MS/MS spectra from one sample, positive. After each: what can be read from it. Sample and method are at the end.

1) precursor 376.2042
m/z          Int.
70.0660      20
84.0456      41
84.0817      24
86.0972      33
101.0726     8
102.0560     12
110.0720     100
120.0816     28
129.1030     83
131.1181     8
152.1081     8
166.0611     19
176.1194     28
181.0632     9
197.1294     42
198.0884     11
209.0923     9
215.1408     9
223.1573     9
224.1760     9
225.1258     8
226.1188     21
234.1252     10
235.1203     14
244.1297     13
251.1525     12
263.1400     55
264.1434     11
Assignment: Small ions: 152.1081 C9H14NO+, 129.1030 C6H13N2O+, 120.0816 C8H10N+, 102.0560 C4H8NO2+, 86.0972 C5H12N+, 84.0817 C5H10N+, 70.0660 C4H8N+. Often a marker: 120.0816 (phenylalanine immonium), 86.0972 (leucine or isoleucine immonium), 84.0817 (lysine or pipecolate immonium); isomers are possible. Eluted at 193 s.

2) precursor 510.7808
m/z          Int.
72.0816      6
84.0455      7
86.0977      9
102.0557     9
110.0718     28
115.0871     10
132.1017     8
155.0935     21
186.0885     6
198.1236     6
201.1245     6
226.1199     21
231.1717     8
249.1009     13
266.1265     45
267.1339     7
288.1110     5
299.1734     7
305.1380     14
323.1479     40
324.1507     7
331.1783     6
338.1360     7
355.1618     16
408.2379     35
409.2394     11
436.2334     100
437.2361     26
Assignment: Small ions: 115.0871 C5H11N2O+, 102.0557 C4H8NO2+, 84.0455 C4H6NO+, 72.0816 C4H10N+. Eluted at 197 s.

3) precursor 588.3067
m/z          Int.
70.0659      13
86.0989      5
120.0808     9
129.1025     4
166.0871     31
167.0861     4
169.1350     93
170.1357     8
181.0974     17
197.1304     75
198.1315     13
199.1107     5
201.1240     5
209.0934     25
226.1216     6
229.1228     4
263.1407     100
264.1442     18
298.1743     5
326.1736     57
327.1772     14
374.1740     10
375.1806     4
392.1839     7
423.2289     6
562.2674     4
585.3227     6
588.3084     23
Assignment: Likely CC(C)C(NC(=O)C1CCCN1)C(=O)NC(CCC(=O)O)C(=O)N1CCCC1C(=O)NC(Cc1ccccc1)C(=O)O or a close isomer (C29H41N5O8, [M+H]+). Eluted at 199 s.
Peaks: m/z 70.0659 C4H8N+ | m/z 120.0808 C8H10N+ | m/z 129.1025 C6H13N2O+ | m/z 166.0871 C9H12NO2+ | m/z 169.1350 C9H17N2O+ | m/z 181.0974 C9H13N2O2+ | m/z 201.1240 C9H17N2O3+ | m/z 209.0934 C10H13N2O3+ | m/z 263.1407 C14H19N2O3+ | m/z 375.1806 C21H27O6+ | m/z 423.2289 C25H31N2O4+ | m/z 588.3084 C29H42N5O8+ (precursor)
Possible structures for C29H41N5O8 [M+H]+ (probability): 79% CC(C)C(NC(=O)C1CCCN1)C(=O)NC(CCC(=O)O)C(=O)N1CCCC1C(=O)NC(Cc1ccccc1)C(=O)O | 21% something else

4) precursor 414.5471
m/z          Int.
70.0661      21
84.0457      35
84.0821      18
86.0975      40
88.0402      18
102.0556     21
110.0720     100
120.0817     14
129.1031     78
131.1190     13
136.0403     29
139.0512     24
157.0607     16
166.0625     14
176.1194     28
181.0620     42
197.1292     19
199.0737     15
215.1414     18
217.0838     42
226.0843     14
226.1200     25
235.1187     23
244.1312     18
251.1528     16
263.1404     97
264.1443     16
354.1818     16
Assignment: Small ions: 157.0607 C6H9N2O3+, 131.1190 C6H15N2O+, 129.1031 C6H13N2O+, 120.0817 C8H10N+, 102.0556 C4H8NO2+, 88.0402 C3H6NO2+, 86.0975 C5H12N+, 70.0661 C4H8N+. Often a marker: 86.0975 (leucine or isoleucine immonium), 70.0661 (proline immonium); isomers are possible. Eluted at 200 s.

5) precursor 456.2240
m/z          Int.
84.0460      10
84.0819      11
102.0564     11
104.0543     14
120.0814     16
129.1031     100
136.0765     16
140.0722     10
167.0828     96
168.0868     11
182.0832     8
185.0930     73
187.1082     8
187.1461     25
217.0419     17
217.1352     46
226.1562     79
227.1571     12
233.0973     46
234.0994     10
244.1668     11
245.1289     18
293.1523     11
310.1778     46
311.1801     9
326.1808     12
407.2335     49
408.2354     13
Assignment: Small ions: 136.0765 C8H10NO+, 129.1031 C6H13N2O+, 120.0814 C8H10N+, 84.0819 C5H10N+. Often a marker: 136.0765 (tyrosine immonium), 120.0814 (phenylalanine immonium); isomers are possible. Eluted at 202 s.

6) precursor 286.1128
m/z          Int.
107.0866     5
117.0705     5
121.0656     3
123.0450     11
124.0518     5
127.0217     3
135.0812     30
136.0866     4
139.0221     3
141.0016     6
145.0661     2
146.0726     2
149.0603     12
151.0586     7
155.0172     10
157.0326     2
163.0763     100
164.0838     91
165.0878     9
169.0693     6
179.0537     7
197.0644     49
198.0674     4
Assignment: Small ions: 135.0812 C9H11O+, 123.0450 C7H7O2+, 107.0866 C8H11+. Ranked ion formulas (unconfirmed): C13H20NO4S+ 0.24. Eluted at 204 s.

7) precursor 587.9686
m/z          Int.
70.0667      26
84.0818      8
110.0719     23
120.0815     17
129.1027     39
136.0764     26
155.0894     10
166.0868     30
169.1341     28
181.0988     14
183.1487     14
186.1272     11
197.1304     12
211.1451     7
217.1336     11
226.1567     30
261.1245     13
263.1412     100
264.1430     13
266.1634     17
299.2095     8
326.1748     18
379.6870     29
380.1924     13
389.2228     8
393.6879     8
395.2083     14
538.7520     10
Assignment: Small ions: 136.0764 C8H10NO+, 120.0815 C8H10N+, 84.0818 C5H10N+. Often a marker: 136.0764 (tyrosine immonium), 120.0815 (phenylalanine immonium); isomers are possible. Eluted at 214 s.

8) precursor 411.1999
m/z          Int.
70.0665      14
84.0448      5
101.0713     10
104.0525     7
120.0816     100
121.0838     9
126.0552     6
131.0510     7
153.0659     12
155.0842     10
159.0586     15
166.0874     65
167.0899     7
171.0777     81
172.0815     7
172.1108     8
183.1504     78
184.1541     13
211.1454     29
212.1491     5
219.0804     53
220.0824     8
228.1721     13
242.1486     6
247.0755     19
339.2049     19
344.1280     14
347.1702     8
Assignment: Small ions: 120.0816 C8H10N+, 101.0713 C4H9N2O+, 84.0448 C4H6NO+. Often a marker: 120.0816 (phenylalanine immonium); isomers are possible. Ranked ion formulas (unconfirmed): C17H35N2O5S2+ 0.12. Eluted at 223 s.

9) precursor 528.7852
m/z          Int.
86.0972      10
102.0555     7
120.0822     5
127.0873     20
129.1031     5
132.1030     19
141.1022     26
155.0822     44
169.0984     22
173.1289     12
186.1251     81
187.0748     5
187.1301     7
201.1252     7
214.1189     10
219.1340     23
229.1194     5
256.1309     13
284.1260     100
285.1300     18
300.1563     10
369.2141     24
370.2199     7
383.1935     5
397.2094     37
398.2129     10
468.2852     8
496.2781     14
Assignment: Small ions: 132.1030 C6H14NO2+, 127.0873 C6H11N2O+, 102.0555 C4H8NO2+, 86.0972 C5H12N+. Eluted at 225 s.

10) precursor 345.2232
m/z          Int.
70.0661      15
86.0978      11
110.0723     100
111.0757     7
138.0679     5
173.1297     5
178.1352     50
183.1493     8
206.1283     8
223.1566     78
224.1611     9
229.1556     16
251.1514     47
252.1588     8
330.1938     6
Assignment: Likely magnesium adduct ion: MgC13H34N2O5Na+. Eluted at 227 s.

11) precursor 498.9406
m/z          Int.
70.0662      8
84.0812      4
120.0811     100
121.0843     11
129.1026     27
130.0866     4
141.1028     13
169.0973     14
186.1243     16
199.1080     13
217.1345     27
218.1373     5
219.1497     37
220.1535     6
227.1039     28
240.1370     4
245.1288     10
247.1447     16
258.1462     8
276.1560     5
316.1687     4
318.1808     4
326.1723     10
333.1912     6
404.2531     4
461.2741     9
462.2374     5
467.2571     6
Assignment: Small ions: 141.1028 C7H13N2O+, 120.0811 C8H10N+, 70.0662 C4H8N+. Often a marker: 120.0811 (phenylalanine immonium); isomers are possible. Eluted at 230 s.

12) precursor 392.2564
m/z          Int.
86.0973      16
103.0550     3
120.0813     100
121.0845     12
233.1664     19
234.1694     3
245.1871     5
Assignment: [M+H]+ of C21H33N3O4; a weak lead is Phe-Leu-Ile, CCC(C)C(NC(=O)C(CC(C)C)NC(=O)C(N)Cc1ccccc1)C(=O)O or something close to it. Class: Polypeptides. Eluted at 230 s.
Peaks: m/z 86.0973 C5H12N+ | m/z 120.0813 C8H10N+ | m/z 233.1664 C14H21N2O+ | m/z 245.1871 C12H25N2O3+

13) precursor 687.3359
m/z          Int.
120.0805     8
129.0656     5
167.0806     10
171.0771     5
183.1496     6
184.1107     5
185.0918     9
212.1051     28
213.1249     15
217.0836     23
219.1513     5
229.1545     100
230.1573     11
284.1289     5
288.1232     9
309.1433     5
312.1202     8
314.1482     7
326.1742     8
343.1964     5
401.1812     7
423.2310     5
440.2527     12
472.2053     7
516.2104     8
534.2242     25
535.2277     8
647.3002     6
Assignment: Small ions: 129.0656 C5H9N2O2+, 120.0805 C8H10N+. Eluted at 232 s.

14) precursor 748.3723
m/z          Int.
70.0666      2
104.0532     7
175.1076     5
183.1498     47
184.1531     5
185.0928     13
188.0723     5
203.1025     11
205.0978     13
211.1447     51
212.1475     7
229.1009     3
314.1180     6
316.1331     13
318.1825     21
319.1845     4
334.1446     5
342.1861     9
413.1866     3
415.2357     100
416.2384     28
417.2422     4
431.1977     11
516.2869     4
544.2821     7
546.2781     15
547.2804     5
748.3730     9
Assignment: [M+H]+ of C35H53N7O9S; a weak lead is CSCCC(NC(=O)C(NC(=O)C(N)C(C)O)C(C)O)C(=O)N1CCCC1C(=O)NC(CC(C)C)C(=O)NC(Cc1c[nH]c2ccccc12)C(=O)O or something close to it. Eluted at 235 s.
Peaks: m/z 104.0532 C4H10NS+ | m/z 175.1076 C7H15N2O3+ | m/z 183.1498 C10H19N2O+ | m/z 185.0928 C8H13N2O3+ | m/z 203.1025 C8H15N2O4+ | m/z 205.0978 C11H13N2O2+ | m/z 211.1447 C11H19N2O2+ | m/z 318.1825 C17H24N3O3+ | m/z 748.3730 C35H54N7O9S+ (precursor)
Possible structures for C35H53N7O9S [M+H]+ (probability): 56% CSCCC(NC(=O)C(NC(=O)C(N)C(C)O)C(C)O)C(=O)N1CCCC1C(=O)NC(CC(C)C)C(=O)NC(Cc1c[nH]c2ccccc12)C(=O)O | 5% CCC(C)C(NC(=O)C1CCCN1C(=O)C(CCSC)NC(=O)C(NC(=O)C(N)C(C)O)C(C)O)C(=O)NC(Cc1c[nH]c2ccccc12)C(=O)O (in silico) | 39% something else

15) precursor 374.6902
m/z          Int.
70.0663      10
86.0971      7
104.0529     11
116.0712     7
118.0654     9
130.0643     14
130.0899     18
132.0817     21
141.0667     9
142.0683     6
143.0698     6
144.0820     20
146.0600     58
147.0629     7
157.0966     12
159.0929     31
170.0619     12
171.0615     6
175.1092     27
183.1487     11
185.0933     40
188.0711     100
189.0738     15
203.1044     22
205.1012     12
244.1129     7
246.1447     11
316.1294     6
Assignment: Small ions: 144.0820 C10H10N+, 132.0817 C9H10N+, 118.0654 C8H8N+, 116.0712 C5H10NO2+, 86.0971 C5H12N+, 70.0663 C4H8N+. Eluted at 236 s.

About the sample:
Organism or sample type: Mus musculus
Instrument: impact
Method: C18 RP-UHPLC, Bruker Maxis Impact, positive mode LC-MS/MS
